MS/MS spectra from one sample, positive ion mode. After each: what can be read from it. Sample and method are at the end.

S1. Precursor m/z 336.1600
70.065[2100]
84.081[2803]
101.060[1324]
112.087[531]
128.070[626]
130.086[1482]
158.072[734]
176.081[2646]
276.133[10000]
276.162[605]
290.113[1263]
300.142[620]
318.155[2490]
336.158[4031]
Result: Low-mass fragments fit 130.086 C6H12NO2+, 128.070 C6H10NO2+, 112.087 C5H10N3+, 101.060 C5H9O2+, 84.081 C5H10N+, 70.065 C4H8N+. Commonly read as 84.081 (lysine or pipecolate immonium), 70.065 (proline immonium), though other structures fit. Observed at 20 s.

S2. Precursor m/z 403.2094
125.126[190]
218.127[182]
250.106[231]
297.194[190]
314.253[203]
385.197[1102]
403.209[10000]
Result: Tentative composition C21H32NaO6+. Observed at 187 s.
Annotated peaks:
385.197 C21H30NaO5+ (H2O lost)
403.209 C21H32NaO6+ precursor

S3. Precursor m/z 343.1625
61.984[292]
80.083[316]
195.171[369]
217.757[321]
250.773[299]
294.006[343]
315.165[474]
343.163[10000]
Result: Composition C17H24N2NaO4+; not identified further. Another ion of the same compound would help confirm this. Observed at 221 s.

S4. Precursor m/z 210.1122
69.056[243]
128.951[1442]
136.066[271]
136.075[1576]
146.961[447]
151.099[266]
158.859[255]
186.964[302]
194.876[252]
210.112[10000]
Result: Ion C11H16NO3+, likely [M+H]+ of C11H15NO3; structure open. Observed at 225 s.

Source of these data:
Species: Rattus norvegicus
MS platform: Q Exactive
Method: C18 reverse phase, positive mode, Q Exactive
Material: cecum
Setting: site MI
Extract: 50% MeOH
Project: CMI - SEED - Cecum Metabolomics
Keywords: rat, cecum, SEED, CMI
